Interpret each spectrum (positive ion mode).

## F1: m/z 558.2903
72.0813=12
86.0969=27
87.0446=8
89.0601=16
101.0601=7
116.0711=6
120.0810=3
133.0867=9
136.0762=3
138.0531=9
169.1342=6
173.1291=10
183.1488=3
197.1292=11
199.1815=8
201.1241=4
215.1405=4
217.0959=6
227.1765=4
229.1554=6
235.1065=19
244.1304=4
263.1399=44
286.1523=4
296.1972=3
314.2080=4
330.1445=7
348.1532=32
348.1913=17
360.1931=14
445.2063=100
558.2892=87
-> Ion C26H41N5NaO7+, likely [M+Na]+ of C26H41N5O7; structure open. This scan alone may not settle the call. tR 5.6 min.
Candidates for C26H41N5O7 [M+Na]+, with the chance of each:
- CCC(C)C(NC(=O)C1CCCN1C(=O)C1CCCN1C(=O)C(NC(=O)C1CCC(=O)N1)C(C)C)C(=O)O (in silico) (7%)
- CC(C)CC(NC(=O)C1CCCN1C(=O)C1CCCN1C(=O)C(NC(=O)C1CCC(=O)N1)C(C)C)C(=O)O (in silico) (3%)
- not listed (90%)

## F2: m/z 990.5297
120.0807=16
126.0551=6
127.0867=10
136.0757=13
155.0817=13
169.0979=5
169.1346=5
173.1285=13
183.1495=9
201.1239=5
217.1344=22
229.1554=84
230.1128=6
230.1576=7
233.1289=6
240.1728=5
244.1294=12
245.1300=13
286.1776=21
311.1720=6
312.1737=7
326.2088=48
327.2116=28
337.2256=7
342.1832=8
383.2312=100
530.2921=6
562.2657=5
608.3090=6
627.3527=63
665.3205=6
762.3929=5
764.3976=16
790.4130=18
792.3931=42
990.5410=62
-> Fragments with one fitting formula: 173.1285 C8H17N2O2+, 155.0817 C7H11N2O2+, 136.0757 C8H10NO+, 127.0867 C6H11N2O+, 120.0807 C8H10N+. Commonly read as 120.0807 (phenylalanine immonium), though other structures fit. No confident formula. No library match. tR 5.5 min.

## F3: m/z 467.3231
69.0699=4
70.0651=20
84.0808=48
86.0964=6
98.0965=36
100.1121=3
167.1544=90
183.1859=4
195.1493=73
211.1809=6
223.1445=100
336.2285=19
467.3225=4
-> Fragments with one fitting formula: 167.1544 C10H19N2+, 98.0965 C6H12N+, 86.0964 C5H12N+, 84.0808 C5H10N+, 70.0651 C4H8N+. Commonly read as 84.0808 (lysine or pipecolate immonium), 70.0651 (proline immonium), though other structures fit. Formula candidates: C24H43N4O5+ (100% of fragment height). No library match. tR 5.6 min.

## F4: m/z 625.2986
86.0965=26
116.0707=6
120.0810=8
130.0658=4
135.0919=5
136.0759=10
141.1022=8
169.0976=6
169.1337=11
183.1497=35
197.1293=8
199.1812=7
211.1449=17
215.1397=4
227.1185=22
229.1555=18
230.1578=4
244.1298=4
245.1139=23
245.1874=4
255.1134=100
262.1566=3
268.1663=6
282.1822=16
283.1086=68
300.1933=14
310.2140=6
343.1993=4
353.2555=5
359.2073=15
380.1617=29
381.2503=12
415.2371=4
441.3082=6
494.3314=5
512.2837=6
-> Fragments with one fitting formula: 169.1337 C9H17N2O+, 141.1022 C7H13N2O+, 136.0759 C8H10NO+, 120.0810 C8H10N+, 86.0965 C5H12N+. Commonly read as 86.0965 (leucine or isoleucine immonium), though other structures fit. No confident formula. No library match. tR 5.6 min.

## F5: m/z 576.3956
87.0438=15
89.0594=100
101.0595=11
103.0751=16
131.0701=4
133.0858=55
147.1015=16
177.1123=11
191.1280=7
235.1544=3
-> Ion C26H58NO12+, likely [M+NH4]+ of C26H54O12; structure open. This scan alone may not settle the call. tR 5.6 min.
Candidates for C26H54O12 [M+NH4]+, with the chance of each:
- COCCOCCOCCOCCOCCOCCOCCOCCOCCOCCOCCOC(C)C (14%)
- CCCCOCCOCCOCCOCCOCCOCCOCCOCCOCCOCCOCCO (7%)
- not listed (79%)

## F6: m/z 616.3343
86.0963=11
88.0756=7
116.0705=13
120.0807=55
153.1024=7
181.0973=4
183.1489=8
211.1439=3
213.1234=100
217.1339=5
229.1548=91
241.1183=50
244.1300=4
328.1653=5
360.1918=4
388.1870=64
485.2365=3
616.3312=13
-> Fragments with one fitting formula: 153.1024 C8H13N2O+, 120.0807 C8H10N+, 116.0705 C5H10NO2+, 88.0756 C4H10NO+, 86.0963 C5H12N+. Commonly read as 120.0807 (phenylalanine immonium), though other structures fit. No confident formula. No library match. tR 5.5 min.

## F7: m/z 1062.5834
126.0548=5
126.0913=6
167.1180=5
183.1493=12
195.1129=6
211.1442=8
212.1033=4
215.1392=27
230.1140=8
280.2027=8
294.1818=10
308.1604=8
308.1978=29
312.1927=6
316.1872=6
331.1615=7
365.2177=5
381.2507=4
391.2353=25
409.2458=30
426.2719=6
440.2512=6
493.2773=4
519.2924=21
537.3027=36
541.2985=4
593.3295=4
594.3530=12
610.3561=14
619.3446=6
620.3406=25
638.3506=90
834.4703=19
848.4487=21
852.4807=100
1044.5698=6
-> Fragments with one fitting formula: 167.1180 C9H15N2O+, 126.0913 C7H12NO+. No confident formula. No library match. tR 5.5 min.

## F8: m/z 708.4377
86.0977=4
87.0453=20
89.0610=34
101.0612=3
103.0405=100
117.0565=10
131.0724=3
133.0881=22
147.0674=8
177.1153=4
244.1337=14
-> Composition C31H66NO16+; not identified further. tR 5.6 min.

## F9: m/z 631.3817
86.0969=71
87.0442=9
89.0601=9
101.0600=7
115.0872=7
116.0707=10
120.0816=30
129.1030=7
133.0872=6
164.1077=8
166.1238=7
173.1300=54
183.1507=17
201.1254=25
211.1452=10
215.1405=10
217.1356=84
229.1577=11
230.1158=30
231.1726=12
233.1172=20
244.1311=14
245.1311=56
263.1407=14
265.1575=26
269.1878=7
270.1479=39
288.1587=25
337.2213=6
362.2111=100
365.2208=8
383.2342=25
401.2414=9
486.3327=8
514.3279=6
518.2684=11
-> Fragments with one fitting formula: 164.1077 C10H14NO+, 116.0707 C5H10NO2+, 89.0601 C4H9O2+, 87.0442 C4H7O2+, 86.0969 C5H12N+. Commonly read as 86.0969 (leucine or isoleucine immonium), though other structures fit. No confident formula. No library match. tR 5.5 min.

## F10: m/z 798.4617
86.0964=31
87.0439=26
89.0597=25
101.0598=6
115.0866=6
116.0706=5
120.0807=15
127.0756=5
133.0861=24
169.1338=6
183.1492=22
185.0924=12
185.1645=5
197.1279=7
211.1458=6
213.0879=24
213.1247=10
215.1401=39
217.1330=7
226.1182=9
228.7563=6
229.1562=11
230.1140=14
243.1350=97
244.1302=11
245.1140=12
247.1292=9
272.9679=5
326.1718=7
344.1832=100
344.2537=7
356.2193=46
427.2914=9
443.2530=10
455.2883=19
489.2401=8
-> Ion C37H64N7O12+, likely [M+H]+ of C37H63N7O12; structure open. tR 5.5 min.

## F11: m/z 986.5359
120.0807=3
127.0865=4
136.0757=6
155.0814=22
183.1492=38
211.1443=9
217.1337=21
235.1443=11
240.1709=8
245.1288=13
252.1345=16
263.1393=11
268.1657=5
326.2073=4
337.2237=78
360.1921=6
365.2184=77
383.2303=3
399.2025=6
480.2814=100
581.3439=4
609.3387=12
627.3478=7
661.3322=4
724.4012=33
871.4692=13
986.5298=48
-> [M+H]+ of C51H71N9O11; a weak lead is CCC(C)C(NC(=O)C1CCCN1C(=O)CNC(=O)C1CCCN1C(=O)C(Cc1ccccc1)NC(=O)C1CCCN1C(=O)C(Cc1ccc(O)cc1)NC(=O)C(N)C(C)C)C(=O)N1CCCC1C(=O)O or something close to it. Likely class: Carboxylic acids and derivatives. tR 5.6 min.
Candidates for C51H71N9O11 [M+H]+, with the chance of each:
- CCC(C)C(NC(=O)C1CCCN1C(=O)CNC(=O)C1CCCN1C(=O)C(Cc1ccccc1)NC(=O)C1CCCN1C(=O)C(Cc1ccc(O)cc1)NC(=O)C(N)C(C)C)C(=O)N1CCCC1C(=O)O (50%)
- CC(C)CC(NC(=O)C1CCCN1C(=O)CNC(=O)C1CCCN1C(=O)C(Cc1ccccc1)NC(=O)C1CCCN1C(=O)C(Cc1ccc(O)cc1)NC(=O)C(N)C(C)C)C(=O)N1CCCC1C(=O)O (in silico) (3%)
- not listed (47%)

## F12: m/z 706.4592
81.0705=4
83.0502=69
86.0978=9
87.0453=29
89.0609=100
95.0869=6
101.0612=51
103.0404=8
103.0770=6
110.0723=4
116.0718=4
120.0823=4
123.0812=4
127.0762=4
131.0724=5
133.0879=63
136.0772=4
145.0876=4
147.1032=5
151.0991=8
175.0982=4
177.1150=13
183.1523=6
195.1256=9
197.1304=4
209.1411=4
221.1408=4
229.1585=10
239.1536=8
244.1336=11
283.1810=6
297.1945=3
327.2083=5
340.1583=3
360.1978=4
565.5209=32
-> Best ion formula, uncertain: C32H68NO15+. This spectrum alone may not be enough to confirm it. tR 5.7 min.

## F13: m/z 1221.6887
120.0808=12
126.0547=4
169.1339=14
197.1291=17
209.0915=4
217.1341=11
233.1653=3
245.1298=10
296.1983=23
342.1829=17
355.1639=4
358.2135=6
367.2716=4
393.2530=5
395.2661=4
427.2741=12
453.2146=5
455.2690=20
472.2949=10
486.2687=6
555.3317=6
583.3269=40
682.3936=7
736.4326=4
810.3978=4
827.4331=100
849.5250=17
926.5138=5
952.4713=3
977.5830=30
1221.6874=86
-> Fragments: 358.2135 C20H28N3O3+, 217.1341 C13H17N2O+, 197.1291 C10H17N2O2+, 169.1339 C9H17N2O+, 126.0547 C6H8NO2+, 120.0808 C8H10N+. Best ion formula, uncertain: C60H93N12O15+. tR 5.8 min.

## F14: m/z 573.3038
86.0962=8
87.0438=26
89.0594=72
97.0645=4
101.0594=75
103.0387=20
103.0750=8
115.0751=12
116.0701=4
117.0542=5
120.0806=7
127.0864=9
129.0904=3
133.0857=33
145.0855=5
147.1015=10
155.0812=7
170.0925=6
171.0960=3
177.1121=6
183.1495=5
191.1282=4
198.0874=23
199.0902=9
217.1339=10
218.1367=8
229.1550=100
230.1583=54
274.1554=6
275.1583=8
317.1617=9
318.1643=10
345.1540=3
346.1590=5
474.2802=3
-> Ion C28H41N6O7+, likely [M+H]+ of C28H40N6O7; structure open. This scan alone may not settle the call. tR 5.7 min.

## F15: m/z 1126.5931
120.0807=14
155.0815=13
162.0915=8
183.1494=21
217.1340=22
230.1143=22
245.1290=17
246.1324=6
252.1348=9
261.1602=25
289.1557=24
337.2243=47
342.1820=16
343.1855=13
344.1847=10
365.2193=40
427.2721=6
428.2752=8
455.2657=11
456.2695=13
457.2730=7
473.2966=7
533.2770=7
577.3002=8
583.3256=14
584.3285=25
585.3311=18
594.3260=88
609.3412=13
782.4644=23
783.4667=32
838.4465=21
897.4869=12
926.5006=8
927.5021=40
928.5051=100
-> Fragments with one fitting formula: 155.0815 C7H11N2O2+, 120.0807 C8H10N+. No confident formula. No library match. tR 5.5 min.

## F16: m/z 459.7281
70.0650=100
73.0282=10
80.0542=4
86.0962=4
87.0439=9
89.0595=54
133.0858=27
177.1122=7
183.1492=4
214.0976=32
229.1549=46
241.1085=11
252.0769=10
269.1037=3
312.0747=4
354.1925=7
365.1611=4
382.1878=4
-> Fragments with one fitting formula: 89.0595 C4H9O2+, 87.0439 C4H7O2+, 73.0282 C3H5O2+, 70.0650 C4H8N+. Commonly read as 89.0595 (polyethylene glycol unit), 70.0650 (proline immonium), though other structures fit. No confident formula. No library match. tR 5.7 min.

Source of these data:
Source: Escherichia coli
Instrument: Orbitrap ID-X
Sample metadata: extract: XAD resin; method: Orbitrap ID-X LC-MS/MS
Project: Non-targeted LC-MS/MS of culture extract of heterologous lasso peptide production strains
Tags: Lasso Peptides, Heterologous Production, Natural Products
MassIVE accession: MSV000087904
